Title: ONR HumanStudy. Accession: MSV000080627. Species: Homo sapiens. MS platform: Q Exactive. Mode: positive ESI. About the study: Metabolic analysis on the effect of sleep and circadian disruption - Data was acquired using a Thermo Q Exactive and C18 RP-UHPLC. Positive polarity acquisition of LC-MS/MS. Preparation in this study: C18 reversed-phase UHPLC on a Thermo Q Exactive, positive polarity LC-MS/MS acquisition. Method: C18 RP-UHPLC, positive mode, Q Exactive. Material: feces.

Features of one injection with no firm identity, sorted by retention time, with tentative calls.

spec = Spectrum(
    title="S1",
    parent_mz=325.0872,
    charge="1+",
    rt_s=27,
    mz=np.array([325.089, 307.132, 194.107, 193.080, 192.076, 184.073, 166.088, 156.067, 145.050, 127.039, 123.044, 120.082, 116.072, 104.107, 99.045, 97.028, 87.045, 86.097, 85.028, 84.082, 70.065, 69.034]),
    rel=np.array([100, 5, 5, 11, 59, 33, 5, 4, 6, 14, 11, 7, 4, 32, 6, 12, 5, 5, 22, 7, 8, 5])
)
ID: By mass alone: 116.072 C5H10NO2+, 104.107 C5H14NO+, 99.045 C5H7O2+, 87.045 C4H7O2+, 86.097 C5H12N+, 85.028 C4H5O2+, 84.082 C5H10N+, 70.065 C4H8N+, 69.034 C4H5O+.

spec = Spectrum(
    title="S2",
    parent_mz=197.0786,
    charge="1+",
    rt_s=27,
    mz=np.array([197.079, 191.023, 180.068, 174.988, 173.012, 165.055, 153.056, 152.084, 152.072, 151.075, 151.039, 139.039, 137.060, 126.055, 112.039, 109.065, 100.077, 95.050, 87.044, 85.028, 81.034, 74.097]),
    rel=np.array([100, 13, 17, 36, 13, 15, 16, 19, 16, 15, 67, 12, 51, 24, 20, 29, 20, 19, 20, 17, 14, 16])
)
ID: By mass alone: 87.044 C4H7O2+, 85.028 C4H5O2+.

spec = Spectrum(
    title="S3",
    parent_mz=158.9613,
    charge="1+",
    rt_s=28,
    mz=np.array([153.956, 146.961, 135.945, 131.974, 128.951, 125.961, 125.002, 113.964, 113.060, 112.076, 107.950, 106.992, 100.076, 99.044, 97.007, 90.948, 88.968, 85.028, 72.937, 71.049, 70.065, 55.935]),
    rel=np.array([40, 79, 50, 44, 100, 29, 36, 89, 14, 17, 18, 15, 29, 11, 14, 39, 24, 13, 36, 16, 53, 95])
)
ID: Likely inorganic or metal-containing ion. Estimated probability 0.80.

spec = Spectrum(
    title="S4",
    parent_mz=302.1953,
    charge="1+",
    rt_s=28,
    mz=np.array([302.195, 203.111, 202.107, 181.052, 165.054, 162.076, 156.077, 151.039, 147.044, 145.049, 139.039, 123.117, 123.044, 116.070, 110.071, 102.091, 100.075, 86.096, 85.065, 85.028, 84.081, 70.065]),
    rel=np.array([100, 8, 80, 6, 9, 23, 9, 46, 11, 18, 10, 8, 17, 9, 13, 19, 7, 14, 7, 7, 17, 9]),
    label=["C15H28NO5+ precursor", "", "C9H16NO4+", "", "C9H9O3+", "C6H12NO4+", "", "C8H7O3+", "C9H7O2+", "C6H9O4+", "C7H7O3+", "C9H15+", "C7H7O2+", "C5H10NO2+", "", "C5H12NO+", "C5H10NO+", "C5H12N+", "C5H9O+", "C4H5O2+", "C5H10N+", "C4H8N+"]
)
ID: Ion formula probably C15H28NO5+. Estimated probability 0.56.
Structure candidates for C15H27NO5 [M+H]+, most likely first: CC1(C)CC(O)CC(C)(C)N1CCOC(=O)CCC(=O)O (0.22) | CC1(C)CC(O)CC(C)(C)N1CCOC(=O)CCOC=O (0.08) | something else (0.70)

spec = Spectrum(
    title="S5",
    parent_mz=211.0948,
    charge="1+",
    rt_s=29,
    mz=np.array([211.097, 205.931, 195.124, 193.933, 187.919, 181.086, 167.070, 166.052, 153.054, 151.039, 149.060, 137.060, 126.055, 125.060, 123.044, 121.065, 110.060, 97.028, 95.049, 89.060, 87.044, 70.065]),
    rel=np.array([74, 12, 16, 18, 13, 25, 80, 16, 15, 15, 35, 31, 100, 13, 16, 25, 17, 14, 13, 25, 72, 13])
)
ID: By mass alone: 89.060 C4H9O2+, 87.044 C4H7O2+, 70.065 C4H8N+.

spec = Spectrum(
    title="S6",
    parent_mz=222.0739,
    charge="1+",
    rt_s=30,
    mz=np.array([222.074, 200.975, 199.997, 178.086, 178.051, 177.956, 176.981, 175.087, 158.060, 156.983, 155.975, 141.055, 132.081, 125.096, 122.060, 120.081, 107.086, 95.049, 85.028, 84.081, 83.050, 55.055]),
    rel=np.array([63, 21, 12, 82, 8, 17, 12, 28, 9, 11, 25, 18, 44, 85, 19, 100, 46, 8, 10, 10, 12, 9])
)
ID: By mass alone: 120.081 C8H10N+, 85.028 C4H5O2+, 84.081 C5H10N+, 83.050 C5H7O+, 55.055 C4H7+.

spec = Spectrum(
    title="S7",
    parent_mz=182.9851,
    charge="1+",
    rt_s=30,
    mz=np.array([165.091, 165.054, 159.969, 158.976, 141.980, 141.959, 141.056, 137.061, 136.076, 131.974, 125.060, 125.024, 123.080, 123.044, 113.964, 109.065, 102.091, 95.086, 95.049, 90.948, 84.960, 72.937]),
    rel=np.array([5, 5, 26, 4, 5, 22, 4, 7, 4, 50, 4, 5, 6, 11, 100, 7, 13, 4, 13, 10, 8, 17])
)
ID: Likely inorganic or metal-containing ion. A better scan would help confirm this. Estimated probability 0.78.

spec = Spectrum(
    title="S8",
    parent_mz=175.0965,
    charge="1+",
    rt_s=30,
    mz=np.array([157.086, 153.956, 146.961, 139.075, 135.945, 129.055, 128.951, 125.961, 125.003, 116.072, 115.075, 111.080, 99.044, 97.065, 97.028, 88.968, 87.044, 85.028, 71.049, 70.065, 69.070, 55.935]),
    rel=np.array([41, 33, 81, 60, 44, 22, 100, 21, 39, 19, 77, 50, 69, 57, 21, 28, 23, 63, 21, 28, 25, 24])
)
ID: Losses from the precursor: H2O to 157.086, 2 H2O to 139.075, C2H4O2 to 115.075, CH2O2 + H2O to 111.080. By mass alone: 116.072 C5H10NO2+, 87.044 C4H7O2+, 85.028 C4H5O2+, 70.065 C4H8N+, 69.070 C5H9+.

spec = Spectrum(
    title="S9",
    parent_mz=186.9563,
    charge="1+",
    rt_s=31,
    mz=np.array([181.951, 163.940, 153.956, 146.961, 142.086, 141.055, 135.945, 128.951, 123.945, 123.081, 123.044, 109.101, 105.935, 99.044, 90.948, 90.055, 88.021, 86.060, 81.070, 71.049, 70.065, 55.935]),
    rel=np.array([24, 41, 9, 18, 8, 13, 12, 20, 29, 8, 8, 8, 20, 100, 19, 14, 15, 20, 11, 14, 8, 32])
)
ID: Reads as iron adduct ion (FeC4H5NO4+). Estimated probability 0.91.

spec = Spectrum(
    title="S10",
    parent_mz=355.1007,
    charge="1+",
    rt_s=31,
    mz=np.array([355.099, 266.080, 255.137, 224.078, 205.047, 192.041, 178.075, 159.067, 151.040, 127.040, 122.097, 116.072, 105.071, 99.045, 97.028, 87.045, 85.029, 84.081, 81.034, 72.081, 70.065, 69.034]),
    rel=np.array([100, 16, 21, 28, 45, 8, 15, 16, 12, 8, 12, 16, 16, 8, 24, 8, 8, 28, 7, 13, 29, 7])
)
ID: By mass alone: 122.097 C8H12N+, 116.072 C5H10NO2+, 105.071 C8H9+, 99.045 C5H7O2+, 87.045 C4H7O2+, 85.029 C4H5O2+, 84.081 C5H10N+, 81.034 C5H5O+, 72.081 C4H10N+, 70.065 C4H8N+. Candidate ion formulas, none certain: C10H20N4O8P+, score 0.13.

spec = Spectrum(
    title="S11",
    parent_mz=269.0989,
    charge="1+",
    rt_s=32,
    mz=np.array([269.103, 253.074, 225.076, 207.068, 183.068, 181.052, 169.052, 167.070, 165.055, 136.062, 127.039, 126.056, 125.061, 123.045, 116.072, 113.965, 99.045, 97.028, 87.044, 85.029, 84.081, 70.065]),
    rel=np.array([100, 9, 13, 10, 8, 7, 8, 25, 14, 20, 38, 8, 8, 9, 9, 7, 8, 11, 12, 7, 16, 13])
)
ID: By mass alone: 125.061 C7H9O2+, 99.045 C5H7O2+, 87.044 C4H7O2+, 85.029 C4H5O2+, 84.081 C5H10N+, 70.065 C4H8N+.

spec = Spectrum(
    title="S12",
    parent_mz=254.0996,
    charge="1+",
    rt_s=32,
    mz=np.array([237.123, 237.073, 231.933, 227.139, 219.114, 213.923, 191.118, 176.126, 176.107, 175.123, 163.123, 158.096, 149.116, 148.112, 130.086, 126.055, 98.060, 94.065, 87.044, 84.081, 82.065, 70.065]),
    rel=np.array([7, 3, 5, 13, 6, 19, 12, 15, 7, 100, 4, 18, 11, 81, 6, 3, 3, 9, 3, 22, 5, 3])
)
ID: Ion formula probably C10H17NNaO5+. A better scan would help confirm this. Much of the strong signal is not assigned to this ion.

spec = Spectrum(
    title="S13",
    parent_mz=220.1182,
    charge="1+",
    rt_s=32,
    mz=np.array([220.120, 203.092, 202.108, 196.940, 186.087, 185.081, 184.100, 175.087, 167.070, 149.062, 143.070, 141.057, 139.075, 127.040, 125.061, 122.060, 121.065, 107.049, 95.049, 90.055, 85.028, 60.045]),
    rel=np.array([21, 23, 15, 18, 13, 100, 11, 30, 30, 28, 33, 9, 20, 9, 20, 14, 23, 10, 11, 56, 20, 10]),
    label=["C9H18NO5+ precursor", "C9H15O5+ (loss of NH3)", "C9H16NO4+ (loss of H2O)", "", "", "C9H13O4+ (loss of H2O + NH3)", "", "", "C9H11O3+ (loss of 2 H2O + NH3)", "", "C7H11O3+ (loss of C2H7NO2)", "", "C8H11O2+ (loss of CH7NO3)", "", "", "C7H8NO+ (loss of C2H10O4)", "C8H9O+ (loss of CH9NO4)", "C7H7O+", "C6H7O+", "C3H8NO2+", "C4H5O2+", "C2H6NO+"]
)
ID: C9H18NO5+; most likely C9H17NO5 as [M+H]+. No structure assigned. Estimated probability 0.78.
Structure candidates for C9H17NO5 [M+H]+, most likely first: pantothenic acid, CC(C)(CO)C(O)C(=O)NCCC(=O)O (0.27) | something else (0.73)

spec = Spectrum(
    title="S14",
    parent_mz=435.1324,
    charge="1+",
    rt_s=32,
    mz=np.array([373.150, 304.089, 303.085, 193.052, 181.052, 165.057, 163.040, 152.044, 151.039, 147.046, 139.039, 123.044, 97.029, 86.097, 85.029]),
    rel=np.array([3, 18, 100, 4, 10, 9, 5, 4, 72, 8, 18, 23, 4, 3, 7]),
    label=["", "", "C16H15O6+", "", "", "", "C9H7O3+", "", "C8H7O3+", "", "C7H7O3+", "C7H7O2+", "C5H5O2+", "", "C4H5O2+"]
)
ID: C21H23O10+; most likely C21H22O10 as [M+H]+. No structure assigned. Estimated probability 0.85.
Structure candidates for C21H22O10 [M+H]+, most likely first: OCC1OC2(Cc3c(cc(O)c4c3OC(c3ccc(O)c(O)c3)C(O)C4)O2)C(O)C1O (0.10) | Oc1ccc(C2Oc3c(c(O)cc4c3CC3(OCC(O)C(O)C3O)O4)CC2O)cc1O (0.08) | something else (0.82)

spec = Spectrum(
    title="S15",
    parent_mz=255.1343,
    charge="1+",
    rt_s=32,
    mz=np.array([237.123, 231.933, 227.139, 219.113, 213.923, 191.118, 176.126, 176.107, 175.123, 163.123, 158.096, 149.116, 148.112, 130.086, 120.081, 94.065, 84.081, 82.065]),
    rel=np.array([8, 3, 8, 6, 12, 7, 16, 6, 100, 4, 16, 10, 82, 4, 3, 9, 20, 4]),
    label=["C12H17N2O3+ (loss of H2O)", "", "C11H19N2O3+ (loss of CO)", "C12H15N2O2+ (loss of 2 H2O)", "", "C11H15N2O+ (loss of CH2O2 + H2O)", "", "C11H14NO+ (loss of CH5NO3)", "C11H15N2+ (loss of CH4O4)", "C10H15N2+ (loss of C2H4O4)", "C11H12N+ (loss of CH7NO4)", "", "C10H14N+", "", "", "C6H8N+", "C5H10N+", "C5H8N+"]
)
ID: Tentatively pyrraline, NC(CCCCn1c(C=O)ccc1CO)C(=O)O (C12H18N2O4, [M+H]+). Likely class: Carboxylic acids and derivatives. Estimated probability 0.68.
Structure candidates for C12H18N2O4 [M+H]+, most likely first: pyrraline, NC(CCCCn1c(C=O)ccc1CO)C(=O)O (0.68) | NC(CCCCc1cc(CO)[nH]c1C=O)C(=O)O (0.04) | something else (0.28)

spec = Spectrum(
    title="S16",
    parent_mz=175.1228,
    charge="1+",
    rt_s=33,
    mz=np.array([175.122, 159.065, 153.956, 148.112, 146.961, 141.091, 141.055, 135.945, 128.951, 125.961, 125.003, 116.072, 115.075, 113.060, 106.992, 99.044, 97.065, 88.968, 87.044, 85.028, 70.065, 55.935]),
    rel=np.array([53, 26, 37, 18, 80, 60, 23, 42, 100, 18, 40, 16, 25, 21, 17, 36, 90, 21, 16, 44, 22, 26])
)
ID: Composition C11H15N2+; not identified further. May be an in-source fragment. Much of the strong signal is not assigned to this ion.

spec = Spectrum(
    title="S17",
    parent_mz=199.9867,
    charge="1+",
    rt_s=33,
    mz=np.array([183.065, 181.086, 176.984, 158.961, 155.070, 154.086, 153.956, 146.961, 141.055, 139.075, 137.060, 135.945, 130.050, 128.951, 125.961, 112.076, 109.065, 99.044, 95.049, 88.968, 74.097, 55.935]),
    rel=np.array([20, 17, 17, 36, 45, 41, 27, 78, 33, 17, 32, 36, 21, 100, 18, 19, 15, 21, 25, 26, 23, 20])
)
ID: Likely inorganic or metal-containing ion. A better scan would help confirm this. Estimated probability 0.76.

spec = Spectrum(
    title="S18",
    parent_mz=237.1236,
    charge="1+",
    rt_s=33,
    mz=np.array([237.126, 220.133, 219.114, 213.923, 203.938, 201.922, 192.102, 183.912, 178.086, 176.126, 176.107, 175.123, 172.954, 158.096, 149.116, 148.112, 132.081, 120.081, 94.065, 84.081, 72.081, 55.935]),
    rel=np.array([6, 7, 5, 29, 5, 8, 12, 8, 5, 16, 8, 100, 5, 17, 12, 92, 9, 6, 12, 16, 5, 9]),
    label=["C12H17N2O3+ precursor", "", "C12H15N2O2+ (loss of H2O)", "", "", "", "C11H14NO2+ (loss of CH3NO)", "", "C10H12NO2+ (loss of C2H5NO)", "", "C11H14NO+ (loss of CH3NO2)", "C11H15N2+ (loss of CH2O3)", "", "C11H12N+ (loss of CH5NO3)", "", "C10H14N+ (loss of C2H3NO3)", "C9H10N+", "C8H10N+", "C6H8N+", "C5H10N+", "C4H10N+", ""]
)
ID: Composition C12H17N2O3+; not identified further. Estimated probability 1.00.
Structure candidates for C12H18N2O4 [M+H-H2O]+, most likely first: pyrraline, NC(CCCCn1c(C=O)ccc1CO)C(=O)O (0.25) | something else (0.75)

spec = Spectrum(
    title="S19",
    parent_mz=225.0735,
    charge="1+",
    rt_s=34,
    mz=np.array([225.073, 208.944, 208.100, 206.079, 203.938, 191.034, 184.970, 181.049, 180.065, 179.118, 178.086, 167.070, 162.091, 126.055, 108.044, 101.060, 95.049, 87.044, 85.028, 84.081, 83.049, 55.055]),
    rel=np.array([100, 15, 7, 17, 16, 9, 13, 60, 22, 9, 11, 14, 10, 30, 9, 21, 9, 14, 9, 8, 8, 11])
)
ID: By mass alone: 87.044 C4H7O2+, 85.028 C4H5O2+, 55.055 C4H7+.

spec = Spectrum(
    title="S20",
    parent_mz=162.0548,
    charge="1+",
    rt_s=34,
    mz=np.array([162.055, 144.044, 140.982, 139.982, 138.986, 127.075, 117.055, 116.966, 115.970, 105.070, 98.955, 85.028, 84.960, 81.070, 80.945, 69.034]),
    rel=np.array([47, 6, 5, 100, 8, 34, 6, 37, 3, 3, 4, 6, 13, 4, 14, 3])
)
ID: Ion formula probably C9H8NO2+. Much of the strong signal is not assigned to this ion.

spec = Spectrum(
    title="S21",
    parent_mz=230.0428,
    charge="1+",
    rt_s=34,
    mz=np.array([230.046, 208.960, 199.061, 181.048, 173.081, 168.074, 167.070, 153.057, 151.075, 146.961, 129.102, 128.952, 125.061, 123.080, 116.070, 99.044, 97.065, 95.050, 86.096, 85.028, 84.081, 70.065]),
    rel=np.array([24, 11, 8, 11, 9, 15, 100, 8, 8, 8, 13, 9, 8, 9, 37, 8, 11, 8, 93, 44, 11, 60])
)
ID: Composition C10H9NNaO4+; not identified further. Another ion of the same compound would help confirm this. Much of the strong signal is not assigned to this ion.

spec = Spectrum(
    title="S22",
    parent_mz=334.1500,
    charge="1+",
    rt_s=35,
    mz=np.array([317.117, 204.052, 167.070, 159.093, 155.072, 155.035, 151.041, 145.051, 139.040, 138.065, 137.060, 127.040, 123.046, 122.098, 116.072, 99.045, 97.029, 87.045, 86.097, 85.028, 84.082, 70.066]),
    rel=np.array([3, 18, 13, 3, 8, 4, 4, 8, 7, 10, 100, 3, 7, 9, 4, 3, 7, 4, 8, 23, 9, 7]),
    label=["", "C7H10NO6+", "C9H11O3+", "", "", "", "", "", "", "", "C8H9O2+", "", "", "", "", "", "C5H5O2+", "", "", "C4H5O2+", "", ""]
)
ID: [M+NH4]+ of C14H20O8; a weak lead is 2-Hydroxy-4-(2-hydroxyethyl)phenyl-beta-D-glucopyranoside, OCCc1ccc(OC2OC(CO)C(O)C(O)C2O)c(O)c1 or something close to it. Likely class: Organooxygen compounds. Estimated probability 0.69.
Structure candidates for C14H20O8 [M+NH4]+, most likely first: 2-Hydroxy-4-(2-hydroxyethyl)phenyl-beta-D-glucopyranoside, OCCc1ccc(OC2OC(CO)C(O)C(O)C2O)c(O)c1 (0.10) | Hydroxytyrosol 1-O-glucoside, OCC1OC(OCCc2ccc(O)c(O)c2)C(O)C(O)C1O (0.08) | Cimidahurinine, OCCc1ccc(O)c(OC2OC(CO)C(O)C(O)C2O)c1 (0.05) | something else (0.77)
